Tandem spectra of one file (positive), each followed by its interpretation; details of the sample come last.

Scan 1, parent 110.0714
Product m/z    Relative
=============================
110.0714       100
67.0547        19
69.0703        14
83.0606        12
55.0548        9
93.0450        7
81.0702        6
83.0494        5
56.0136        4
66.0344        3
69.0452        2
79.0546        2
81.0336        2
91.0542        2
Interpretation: Ion C5H8N3+, likely [M+H]+ of C5H7N3; structure open. tR 0.1 min.

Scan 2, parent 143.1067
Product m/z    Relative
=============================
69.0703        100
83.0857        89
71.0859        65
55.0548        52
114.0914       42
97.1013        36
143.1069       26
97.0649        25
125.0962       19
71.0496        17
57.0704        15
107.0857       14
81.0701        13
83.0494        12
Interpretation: Ion C8H15O2+, likely [M+H]+ of C8H14O2; structure open. Estimated probability 0.80. tR 0.1 min.
Candidates for C8H14O2 [M+H]+, with the chance of each: CCCC1CCCC(=O)O1, p=0.10; other, p=0.90
Peak formulas, by exact mass: m/z 55.0548 C4H7+ loss of C4H8O2; m/z 57.0704 C4H9+ loss of C4H6O2; m/z 69.0703 C5H9+ loss of C3H6O2; m/z 71.0496 C4H7O+ loss of C4H8O; m/z 71.0859 C5H11+ loss of C3H4O2; m/z 81.0701 C6H9+ loss of C2H6O2; m/z 83.0494 C5H7O+ loss of C3H8O; m/z 83.0857 C6H11+ loss of C2H4O2; m/z 97.0649 C6H9O+ loss of C2H6O; m/z 97.1013 C7H13+ loss of CH2O2; m/z 107.0857 C8H11+ loss of 2 H2O; m/z 125.0962 C8H13O+ loss of H2O; m/z 143.1069 C8H15O2+ precursor

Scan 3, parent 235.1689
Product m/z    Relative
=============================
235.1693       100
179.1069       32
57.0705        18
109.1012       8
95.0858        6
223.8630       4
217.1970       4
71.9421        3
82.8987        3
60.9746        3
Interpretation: Tentatively 3,5-Ditert-butyl-4-hydroxybenzaldehyde, CC(C)(C)c1cc(C=O)cc(C(C)(C)C)c1O or a related isomer (C15H22O2, [M+H]+). Estimated probability 0.55. tR 0.1 min.
Candidates for C15H22O2 [M+H]+, with the chance of each: 3,5-Ditert-butyl-4-hydroxybenzaldehyde, CC(C)(C)c1cc(C=O)cc(C(C)(C)C)c1O, p=0.42; 3,5-Di-tert-butylsalicylaldehyde, CC(C)(C)c1cc(C=O)c(O)c(C(C)(C)C)c1, p=0.06; other, p=0.52
Peak formulas, by exact mass: m/z 57.0705 C4H9+; m/z 95.0858 C7H11+; m/z 109.1012 C8H13+; m/z 179.1069 C11H15O2+ loss of C4H8; m/z 235.1693 C15H23O2+ precursor

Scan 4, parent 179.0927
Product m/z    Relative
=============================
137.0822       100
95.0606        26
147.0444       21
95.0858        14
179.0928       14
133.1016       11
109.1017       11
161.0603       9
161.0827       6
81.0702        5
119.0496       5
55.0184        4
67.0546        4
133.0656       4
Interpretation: Ion C8H11N4O+, likely [M+H]+ of C8H10N4O; structure open. This scan alone may not settle the call. Estimated probability 0.85. tR 0.1 min.
Peak formulas, by exact mass: m/z 55.0184 C3H3O+; m/z 67.0546 C5H7+; m/z 81.0702 C6H9+ loss of C2H2N4O; m/z 95.0606 C5H7N2+ loss of C3H4N2O; m/z 137.0822 C6H9N4+ loss of C2H2O; m/z 161.0827 C8H9N4+ loss of H2O; m/z 179.0928 C8H11N4O+ precursor

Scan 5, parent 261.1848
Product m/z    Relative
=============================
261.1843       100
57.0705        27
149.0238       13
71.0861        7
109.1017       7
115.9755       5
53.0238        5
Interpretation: Ion formula probably C17H25O2+. Estimated probability 0.77. tR 0.1 min.
Peak formulas, by exact mass: m/z 57.0705 C4H9+; m/z 71.0861 C5H11+; m/z 109.1017 C8H13+; m/z 261.1843 C17H25O2+ precursor

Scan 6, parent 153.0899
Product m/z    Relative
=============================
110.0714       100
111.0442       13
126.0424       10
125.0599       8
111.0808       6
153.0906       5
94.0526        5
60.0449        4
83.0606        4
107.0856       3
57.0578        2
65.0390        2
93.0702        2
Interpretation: Ion C9H13O2+, likely [M+H]+ of C9H12O2; structure open. tR 0.2 min.

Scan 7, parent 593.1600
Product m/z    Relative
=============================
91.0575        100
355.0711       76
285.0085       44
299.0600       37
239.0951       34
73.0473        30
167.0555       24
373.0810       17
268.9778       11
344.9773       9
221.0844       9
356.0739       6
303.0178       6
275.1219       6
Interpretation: Likely siloxane background ion. Estimated probability 0.95. tR 0.2 min.

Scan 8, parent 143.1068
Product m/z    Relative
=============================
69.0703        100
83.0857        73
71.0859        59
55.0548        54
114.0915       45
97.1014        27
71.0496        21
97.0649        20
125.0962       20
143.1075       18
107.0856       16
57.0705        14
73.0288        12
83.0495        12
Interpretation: Ion C8H15O2+, likely [M+H]+ of C8H14O2; structure open. Estimated probability 0.81. tR 0.4 min.
Candidates for C8H14O2 [M+H]+, with the chance of each: CCCC1CCCC(=O)O1, p=0.10; other, p=0.90
Peak formulas, by exact mass: m/z 55.0548 C4H7+ loss of C4H8O2; m/z 57.0705 C4H9+ loss of C4H6O2; m/z 69.0703 C5H9+ loss of C3H6O2; m/z 71.0496 C4H7O+ loss of C4H8O; m/z 71.0859 C5H11+ loss of C3H4O2; m/z 73.0288 C3H5O2+ loss of C5H10; m/z 83.0495 C5H7O+ loss of C3H8O; m/z 83.0857 C6H11+ loss of C2H4O2; m/z 97.0649 C6H9O+ loss of C2H6O; m/z 97.1014 C7H13+ loss of CH2O2; m/z 107.0856 C8H11+ loss of 2 H2O; m/z 125.0962 C8H13O+ loss of H2O; m/z 143.1075 C8H15O2+ precursor

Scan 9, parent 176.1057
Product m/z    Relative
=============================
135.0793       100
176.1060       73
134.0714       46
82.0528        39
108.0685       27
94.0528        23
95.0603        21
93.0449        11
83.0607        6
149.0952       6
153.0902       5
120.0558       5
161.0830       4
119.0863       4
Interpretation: Fragments with one fitting formula: 134.0714 C7H8N3+. tR 0.5 min.

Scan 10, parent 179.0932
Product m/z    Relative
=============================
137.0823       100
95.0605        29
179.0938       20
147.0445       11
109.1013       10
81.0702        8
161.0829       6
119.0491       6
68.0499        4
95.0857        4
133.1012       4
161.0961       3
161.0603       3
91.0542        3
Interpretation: Ion C8H11N4O+, likely [M+H]+ of C8H10N4O; structure open. Estimated probability 0.88. tR 0.5 min.
Peak formulas, by exact mass: m/z 81.0702 C6H9+ loss of C2H2N4O; m/z 95.0605 C5H7N2+ loss of C3H4N2O; m/z 137.0823 C6H9N4+ loss of C2H2O; m/z 161.0829 C8H9N4+ loss of H2O; m/z 179.0938 C8H11N4O+ precursor

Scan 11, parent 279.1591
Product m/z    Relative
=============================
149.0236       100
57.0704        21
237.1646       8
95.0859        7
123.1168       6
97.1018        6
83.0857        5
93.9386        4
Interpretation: Ion C16H23O4+, likely [M+H]+ of C16H22O4; structure open. Likely class: Benzene and substituted derivatives. Estimated probability 0.96. tR 0.5 min.
Candidates for C16H22O4 [M+H]+, with the chance of each: Dibutyl phthalate, CCCCOC(=O)c1ccccc1C(=O)OCCCC, p=0.30; Diisobutyl phthalate, CC(C)COC(=O)c1ccccc1C(=O)OCC(C)C, p=0.08; other, p=0.62
Peak formulas, by exact mass: m/z 57.0704 C4H9+; m/z 83.0857 C6H11+; m/z 95.0859 C7H11+; m/z 97.1018 C7H13+; m/z 123.1168 C9H15+; m/z 149.0236 C8H5O3+

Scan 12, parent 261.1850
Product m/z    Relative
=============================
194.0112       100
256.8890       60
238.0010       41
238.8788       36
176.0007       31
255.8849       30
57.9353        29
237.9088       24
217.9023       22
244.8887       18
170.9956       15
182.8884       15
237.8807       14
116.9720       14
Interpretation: The ion is C17H25O2+. This scan alone may not settle the call. Much of the strong signal is not assigned to this ion. tR 0.5 min.

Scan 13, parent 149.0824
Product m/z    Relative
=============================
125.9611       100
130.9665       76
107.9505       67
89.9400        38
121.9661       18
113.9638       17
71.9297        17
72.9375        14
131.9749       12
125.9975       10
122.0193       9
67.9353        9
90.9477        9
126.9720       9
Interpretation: Likely inorganic or metal-containing ion. Estimated probability 0.80. tR 0.5 min.

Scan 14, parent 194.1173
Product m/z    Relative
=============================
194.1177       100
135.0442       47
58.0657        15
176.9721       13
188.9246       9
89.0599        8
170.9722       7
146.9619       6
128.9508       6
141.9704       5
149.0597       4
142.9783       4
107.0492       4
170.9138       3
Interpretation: Ion C11H16NO2+, likely [M+H]+ of C11H15NO2; structure open. Estimated probability 0.90. tR 0.6 min.
Candidates for C11H15NO2 [M+H]+, with the chance of each: Butyl 4-aminobenzoate, CCCCOC(=O)c1ccc(N)cc1, p=0.08; 1,3-Benzodioxolylbutanamine, CCC(N)Cc1ccc2c(c1)OCO2, p=0.03; other, p=0.89
Peak formulas, by exact mass: m/z 58.0657 C3H8N+; m/z 107.0492 C7H7O+ loss of C4H9NO; m/z 135.0442 C8H7O2+ loss of C3H9N; m/z 149.0597 C9H9O2+ loss of C2H7N; m/z 194.1177 C11H16NO2+ precursor

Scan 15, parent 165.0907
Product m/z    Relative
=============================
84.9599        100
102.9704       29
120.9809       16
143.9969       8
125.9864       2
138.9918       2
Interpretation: Ion formula probably C10H13O2+. This ion alone may not settle the call. Much of the strong signal is not assigned to this ion. tR 0.6 min.

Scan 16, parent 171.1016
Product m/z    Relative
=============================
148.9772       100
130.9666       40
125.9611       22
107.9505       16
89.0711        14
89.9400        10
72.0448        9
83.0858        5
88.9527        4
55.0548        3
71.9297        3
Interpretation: The ion is C9H15O3+. This scan alone may not settle the call. Much of the strong signal is not assigned to this ion. tR 0.6 min.

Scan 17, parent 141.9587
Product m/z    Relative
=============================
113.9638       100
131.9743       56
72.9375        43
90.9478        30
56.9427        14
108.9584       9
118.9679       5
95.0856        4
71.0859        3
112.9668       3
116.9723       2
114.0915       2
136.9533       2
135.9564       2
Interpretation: Likely inorganic or metal-containing ion. Estimated probability 0.80. tR 0.6 min.

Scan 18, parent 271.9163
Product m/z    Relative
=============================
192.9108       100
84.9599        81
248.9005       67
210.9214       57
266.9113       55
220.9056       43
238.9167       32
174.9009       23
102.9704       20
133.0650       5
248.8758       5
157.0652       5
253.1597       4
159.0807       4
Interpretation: Likely inorganic or metal-containing ion. Estimated probability 0.80. tR 0.6 min.

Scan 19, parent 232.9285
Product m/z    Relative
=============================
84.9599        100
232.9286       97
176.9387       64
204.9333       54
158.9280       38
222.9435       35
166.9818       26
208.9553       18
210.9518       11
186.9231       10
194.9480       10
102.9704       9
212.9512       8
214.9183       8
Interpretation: Likely inorganic or metal-containing ion. Estimated probability 0.80. tR 0.6 min.

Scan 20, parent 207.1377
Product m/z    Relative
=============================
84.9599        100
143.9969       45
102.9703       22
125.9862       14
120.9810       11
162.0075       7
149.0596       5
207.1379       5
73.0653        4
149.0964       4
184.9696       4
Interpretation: The ion is C13H19O2+. This scan alone may not settle the call. Much of the strong signal is not assigned to this ion. tR 0.7 min.

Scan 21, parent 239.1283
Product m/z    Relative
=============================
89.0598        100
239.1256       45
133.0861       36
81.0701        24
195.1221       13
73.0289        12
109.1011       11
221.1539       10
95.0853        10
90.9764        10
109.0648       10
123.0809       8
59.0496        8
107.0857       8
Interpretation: Ion C13H19O4+, likely [M+H]+ of C13H18O4; structure open. This scan alone may not settle the call. Estimated probability 0.82. tR 0.7 min.
Peak formulas, by exact mass: m/z 59.0496 C3H7O+; m/z 73.0289 C3H5O2+; m/z 81.0701 C6H9+; m/z 89.0598 C4H9O2+; m/z 95.0853 C7H11+; m/z 107.0857 C8H11+; m/z 109.0648 C7H9O+; m/z 109.1011 C8H13+; m/z 123.0809 C8H11O+; m/z 133.0861 C6H13O3+; m/z 239.1256 C13H19O4+ precursor

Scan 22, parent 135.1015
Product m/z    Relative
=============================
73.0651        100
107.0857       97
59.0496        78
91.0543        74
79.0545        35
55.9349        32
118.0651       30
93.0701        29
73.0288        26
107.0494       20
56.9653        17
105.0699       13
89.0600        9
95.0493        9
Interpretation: Ion C6H15O3+, likely [M+H]+ of C6H14O3; structure open. tR 0.7 min.

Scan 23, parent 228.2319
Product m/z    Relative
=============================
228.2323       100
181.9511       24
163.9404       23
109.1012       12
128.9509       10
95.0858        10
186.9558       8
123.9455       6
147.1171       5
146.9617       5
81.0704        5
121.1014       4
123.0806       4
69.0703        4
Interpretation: The ion is C14H30NO+. This scan alone may not settle the call. tR 0.7 min.

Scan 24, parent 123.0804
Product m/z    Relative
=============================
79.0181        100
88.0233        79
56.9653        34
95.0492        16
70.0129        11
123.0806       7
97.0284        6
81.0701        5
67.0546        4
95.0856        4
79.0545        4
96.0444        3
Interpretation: Ion C8H11O+, likely [M+H]+ of C8H10O; structure open. Much of the strong signal is not assigned to this ion. tR 0.7 min.

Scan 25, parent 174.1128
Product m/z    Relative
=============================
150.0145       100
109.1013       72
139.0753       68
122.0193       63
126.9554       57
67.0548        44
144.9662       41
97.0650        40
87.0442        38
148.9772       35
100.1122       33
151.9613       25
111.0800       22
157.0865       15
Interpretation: Ion formula probably C8H16NO3+. tR 0.7 min.

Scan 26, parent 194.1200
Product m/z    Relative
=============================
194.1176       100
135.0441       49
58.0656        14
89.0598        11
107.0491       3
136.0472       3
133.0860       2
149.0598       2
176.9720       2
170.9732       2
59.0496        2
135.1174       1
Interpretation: Ion C11H16NO2+, likely [M+H]+ of C11H15NO2; structure open. Estimated probability 0.82. tR 0.7 min.
Candidates for C11H15NO2 [M+H]+, with the chance of each: Butyl 4-aminobenzoate, CCCCOC(=O)c1ccc(N)cc1, p=0.20; pentyl pyridine-4-carboxylate, CCCCCOC(=O)c1ccncc1, p=0.04; other, p=0.76
Peak formulas, by exact mass: m/z 58.0656 C3H8N+; m/z 59.0496 C3H7O+; m/z 107.0491 C7H7O+ loss of C4H9NO; m/z 135.0441 C8H7O2+ loss of C3H9N; m/z 149.0598 C9H9O2+ loss of C2H7N; m/z 194.1176 C11H16NO2+ precursor

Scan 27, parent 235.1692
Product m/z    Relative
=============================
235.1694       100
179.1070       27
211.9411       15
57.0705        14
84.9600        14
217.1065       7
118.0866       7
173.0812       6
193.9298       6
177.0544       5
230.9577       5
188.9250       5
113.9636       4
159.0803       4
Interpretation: [M+H]+ of C15H22O2; best candidate, uncertain: 3,5-Ditert-butyl-4-hydroxybenzaldehyde, CC(C)(C)c1cc(C=O)cc(C(C)(C)C)c1O. tR 0.7 min.

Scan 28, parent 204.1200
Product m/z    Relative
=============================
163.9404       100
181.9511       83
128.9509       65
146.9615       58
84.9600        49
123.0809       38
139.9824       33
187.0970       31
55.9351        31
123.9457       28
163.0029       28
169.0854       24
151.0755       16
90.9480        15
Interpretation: Ion formula probably C7H19NNaO4+. This ion alone may not settle the call. Much of the strong signal is not assigned to this ion. tR 0.7 min.

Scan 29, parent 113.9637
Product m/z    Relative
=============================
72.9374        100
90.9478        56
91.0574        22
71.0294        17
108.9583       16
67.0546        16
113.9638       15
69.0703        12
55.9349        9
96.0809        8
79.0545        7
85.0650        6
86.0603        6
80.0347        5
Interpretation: Likely iron adduct ion: FeC2H4NO+. Estimated probability 0.97. tR 0.7 min.

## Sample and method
Organism: Homo sapiens
Instrument: Q Exactive
Study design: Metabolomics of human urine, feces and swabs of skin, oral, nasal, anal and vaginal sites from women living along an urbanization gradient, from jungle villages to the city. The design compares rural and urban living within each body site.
Run type: standard
Method: C18 positive ESI, Q Exactive
Material: standard mix of compounds
Data set: Amerindians UrbanizationGradient
